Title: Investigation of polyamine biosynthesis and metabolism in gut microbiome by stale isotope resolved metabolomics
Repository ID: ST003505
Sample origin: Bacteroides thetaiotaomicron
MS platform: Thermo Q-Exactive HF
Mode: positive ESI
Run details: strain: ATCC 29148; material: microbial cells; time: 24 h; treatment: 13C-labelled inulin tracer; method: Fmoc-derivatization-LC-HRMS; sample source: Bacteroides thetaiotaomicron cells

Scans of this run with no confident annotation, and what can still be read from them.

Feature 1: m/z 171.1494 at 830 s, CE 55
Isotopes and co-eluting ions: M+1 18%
peak 55.055 / 222 "C4H7+"
peak 57.034 / 49 "C3H5O+"
peak 69.071 / 46 "C5H9+"
peak 71.027 / 47
peak 72.045 / 1000 "C3H6NO+ loss of C6H13N"
peak 83.086 / 269 "C6H11+ loss of C3H8N2O"
peak 89.072 / 462 "C3H9N2O+ loss of C6H10"
peak 92.050 / 182 "C6H6N+ loss of C3H13NO"
peak 93.058 / 224 "C6H7N+•"
peak 111.092 / 78 "C6H11N2+ loss of C3H8O"
peak 112.087 / 69
peak 113.108 / 70 "C6H13N2+ loss of C3H6O"
peak 128.063 / 57
peak 171.149 / 144 "C9H19N2O+ precursor"
Annotation: Likely formula C9H18N2O ([M+H]+, ion C9H19N2O+).
Chance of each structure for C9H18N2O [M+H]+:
- 3-Cyclohexyl-1,1-dimethylurea, CN(C)C(=O)NC1CCCCC1 17%
- none of these 83%

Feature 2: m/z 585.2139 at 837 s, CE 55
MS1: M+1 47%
peak 57.071 / 521 "C4H9+"
peak 71.086 / 327 "C5H11+"
peak 81.071 / 548 "C6H9+"
peak 84.081 / 266 "C5H10N+"
peak 95.086 / 296 "C7H11+"
peak 102.092 / 1000 "C5H12NO+"
peak 103.095 / 402
peak 105.034 / 506 "C7H5O+"
peak 123.117 / 306 "C9H15+"
peak 179.086 / 515 "C14H11+"
peak 196.974 / 322
peak 311.294 / 279
peak 312.298 / 745
peak 313.300 / 311
Annotation: [M+H]+ of C35H28N4O5; best candidate, uncertain: Stauprimide, COC1C(N(C)C(=O)c2ccccc2)CC2OC1(C)n1c3ccccc3c3c4c(c5c6ccccc6n2c5c31)C(=O)NC4=O.

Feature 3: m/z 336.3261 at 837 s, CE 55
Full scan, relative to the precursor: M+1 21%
peak 55.055 / 726 "C4H7+"
peak 57.071 / 264 "C4H9+"
peak 67.055 / 767 "C5H7+"
peak 69.071 / 894 "C5H9+"
peak 79.055 / 224 "C6H7+"
peak 81.071 / 1000 "C6H9+"
peak 83.086 / 533 "C6H11+"
peak 91.055 / 212 "C7H7+"
peak 93.071 / 238 "C7H9+"
peak 95.086 / 873 "C7H11+"
peak 97.102 / 292 "C7H13+"
peak 105.070 / 186 "C8H9+"
peak 107.086 / 226 "C8H11+"
peak 109.102 / 361 "C8H13+"
Annotation: A weak lead: FA 22:2 amide, C22H41NO, [M+H]+.

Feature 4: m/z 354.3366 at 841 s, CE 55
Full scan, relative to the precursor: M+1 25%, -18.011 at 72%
peak 55.055 / 670 "C4H7+"
peak 57.071 / 443 "C4H9+"
peak 67.055 / 558 "C5H7+"
peak 69.071 / 1000 "C5H9+"
peak 71.086 / 387 "C5H11+"
peak 77.042 / 261
peak 81.071 / 836 "C6H9+"
peak 83.086 / 675 "C6H11+"
peak 91.058 / 197
peak 93.037 / 253
peak 95.086 / 831 "C7H11+"
peak 97.102 / 441 "C7H13+"
peak 109.102 / 359 "C8H13+"
peak 304.879 / 286
Annotation: Likely formula C22H40O2 ([M+NH4]+, ion C22H44NO2+).

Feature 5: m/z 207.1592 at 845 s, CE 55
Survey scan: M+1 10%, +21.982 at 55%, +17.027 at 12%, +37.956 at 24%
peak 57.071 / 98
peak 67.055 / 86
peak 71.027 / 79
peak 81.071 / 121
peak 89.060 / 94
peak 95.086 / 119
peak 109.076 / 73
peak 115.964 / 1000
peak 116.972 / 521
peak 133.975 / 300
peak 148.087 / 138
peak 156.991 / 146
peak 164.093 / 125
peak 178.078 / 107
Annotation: Best ion formula, uncertain: C10H23O4+. This spectrum alone may not be enough to confirm it. Some main peaks are unassigned, so the spectrum may be mixed.

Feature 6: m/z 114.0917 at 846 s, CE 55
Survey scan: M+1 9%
peak 55.055 / 39 "C4H7+ loss of C2H5NO"
peak 56.050 / 46 "C3H6N+ loss of C3H6O"
peak 68.050 / 26 "C4H6N+ loss of C2H6O"
peak 69.071 / 112 "C5H9+ loss of CH3NO"
peak 70.066 / 55 "C4H8N+ loss of C2H4O"
peak 72.082 / 97 "C4H10N+ loss of C2H2O"
peak 72.938 / 249
peak 73.077 / 33
peak 79.055 / 178 "C6H7+ loss of H2O + NH3"
peak 90.948 / 140
peak 96.081 / 135 "C6H10N+ loss of H2O"
peak 97.065 / 33 "C6H9O+ loss of NH3"
peak 108.959 / 28
peak 114.092 / 1000 "C6H12NO+ precursor"
Annotation: Likely formula C6H11NO ([M+H]+, ion C6H12NO+).
Chance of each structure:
- Caprolactam, OC1=NCCCCC1 as [M+H]+ 12%
- Aminocaproic acid, NCCCCCC(=O)O as [M+H-H2O]+ 4%
- Leucine, CC(C)CC(N)C(=O)O as [M+H-H2O]+ 4%
- 3-iminohexan-2-one, CCCC(=N)C(C)=O as [M+H]+ 3%
- none of these 77%

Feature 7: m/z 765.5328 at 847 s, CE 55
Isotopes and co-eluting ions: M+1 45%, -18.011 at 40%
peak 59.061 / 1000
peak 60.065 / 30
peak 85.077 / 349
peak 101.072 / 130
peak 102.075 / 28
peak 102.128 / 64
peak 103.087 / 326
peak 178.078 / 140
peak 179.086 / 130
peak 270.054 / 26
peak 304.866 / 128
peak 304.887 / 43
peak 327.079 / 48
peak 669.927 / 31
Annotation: Fragments with one fitting formula: 103.087 C4H11N2O+, 102.128 C6H16N+, 101.072 C4H9N2O+, 85.077 C4H9N2+.

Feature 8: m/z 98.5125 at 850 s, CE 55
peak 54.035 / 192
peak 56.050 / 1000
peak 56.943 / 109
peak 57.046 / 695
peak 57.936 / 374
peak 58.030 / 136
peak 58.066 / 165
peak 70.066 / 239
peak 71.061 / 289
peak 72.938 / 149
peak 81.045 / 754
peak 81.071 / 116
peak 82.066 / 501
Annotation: Unassigned. The spectrum may be mixed.

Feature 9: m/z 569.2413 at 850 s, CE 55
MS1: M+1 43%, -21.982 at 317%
peak 57.071 / 858 "C4H9+"
peak 70.066 / 911 "C4H8N+"
peak 71.086 / 510 "C5H11+"
peak 81.071 / 321 "C6H9+"
peak 88.076 / 931 "C4H10NO+"
peak 95.086 / 277 "C7H11+"
peak 102.092 / 875 "C5H12NO+"
peak 179.086 / 326 "C14H11+"
peak 283.264 / 1000
peak 284.268 / 271
peak 284.295 / 445
peak 304.873 / 395
peak 311.295 / 775
peak 312.326 / 637
Annotation: Likely formula C35H34N2O4 ([M+Na]+, ion C35H34N2NaO4+). This ion alone may not settle the call.

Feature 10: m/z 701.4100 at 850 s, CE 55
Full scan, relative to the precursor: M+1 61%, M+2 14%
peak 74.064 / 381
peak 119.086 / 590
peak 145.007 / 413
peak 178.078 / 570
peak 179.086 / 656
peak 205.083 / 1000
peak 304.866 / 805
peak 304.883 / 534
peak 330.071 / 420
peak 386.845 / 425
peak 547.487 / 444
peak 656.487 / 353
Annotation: Best ion formula, uncertain: C42H63KO4P+. This ion alone may not settle the call. Some main peaks are unassigned, so the spectrum may be mixed.

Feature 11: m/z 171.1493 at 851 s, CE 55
peak 55.055 / 339 "C4H7+"
peak 56.050 / 50 "C3H6N+"
peak 69.071 / 87 "C5H9+"
peak 70.066 / 53 "C4H8N+"
peak 72.045 / 1000 "C3H6NO+ loss of C6H13N"
peak 72.081 / 58 "C4H10N+ loss of C5H9NO"
peak 83.086 / 234 "C6H11+ loss of C3H8N2O"
peak 89.072 / 421 "C3H9N2O+ loss of C6H10"
peak 92.050 / 155 "C6H6N+ loss of C3H13NO"
peak 93.058 / 252 "C6H7N+•"
peak 98.072 / 63
peak 98.075 / 47
peak 153.070 / 45
peak 171.149 / 133 "C9H19N2O+ precursor"
Annotation: Likely formula C9H18N2O ([M+H]+, ion C9H19N2O+).
Chance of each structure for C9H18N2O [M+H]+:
- 3-Cyclohexyl-1,1-dimethylurea, CN(C)C(=O)NC1CCCCC1 17%
- none of these 83%

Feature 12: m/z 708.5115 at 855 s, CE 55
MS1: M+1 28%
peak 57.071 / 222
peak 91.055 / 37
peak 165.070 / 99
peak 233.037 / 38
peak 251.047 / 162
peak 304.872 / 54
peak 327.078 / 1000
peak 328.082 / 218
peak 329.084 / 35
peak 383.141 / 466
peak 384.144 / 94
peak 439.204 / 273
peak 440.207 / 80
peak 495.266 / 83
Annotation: Best ion formula, uncertain: C44H71NO4P+.

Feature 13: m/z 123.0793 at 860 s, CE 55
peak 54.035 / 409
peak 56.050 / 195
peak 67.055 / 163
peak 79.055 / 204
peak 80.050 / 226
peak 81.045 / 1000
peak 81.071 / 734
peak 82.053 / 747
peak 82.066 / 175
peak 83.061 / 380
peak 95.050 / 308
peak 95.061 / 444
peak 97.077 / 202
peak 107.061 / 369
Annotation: Fragments with one fitting formula: 107.061 C6H7N2+, 95.061 C5H7N2+, 95.050 C6H7O+, 83.061 C4H7N2+, 82.066 C5H8N+, 81.071 C6H9+, 81.045 C4H5N2+, 80.050 C5H6N+, 79.055 C6H7+, 67.055 C5H7+. The spectrum may be mixed.

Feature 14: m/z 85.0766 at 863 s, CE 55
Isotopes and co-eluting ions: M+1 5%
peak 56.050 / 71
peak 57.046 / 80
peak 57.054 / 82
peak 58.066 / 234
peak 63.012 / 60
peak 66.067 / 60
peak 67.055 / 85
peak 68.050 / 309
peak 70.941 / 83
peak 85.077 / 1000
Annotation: Neutral losses: NH3 to 68.050, HCN to 58.066, C2H4 to 57.046.

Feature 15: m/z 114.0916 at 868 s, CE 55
peak 55.055 / 73 "C4H7+ loss of C2H5NO"
peak 56.050 / 54 "C3H6N+ loss of C3H6O"
peak 68.050 / 48 "C4H6N+ loss of C2H6O"
peak 69.071 / 162 "C5H9+ loss of CH3NO"
peak 70.066 / 86 "C4H8N+ loss of C2H4O"
peak 72.081 / 210 "C4H10N+ loss of C2H2O"
peak 72.938 / 229
peak 73.077 / 36
peak 79.055 / 157 "C6H7+ loss of H2O + NH3"
peak 90.948 / 116
peak 96.081 / 149 "C6H10N+ loss of H2O"
peak 97.065 / 47 "C6H9O+ loss of NH3"
peak 97.076 / 37
peak 114.092 / 1000 "C6H12NO+ precursor"
Annotation: Likely formula C6H11NO ([M+H]+, ion C6H12NO+).
Chance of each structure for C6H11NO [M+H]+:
- Caprolactam, OC1=NCCCCC1 18%
- 3-iminohexan-2-one, CCCC(=N)C(C)=O 6%
- none of these 76%
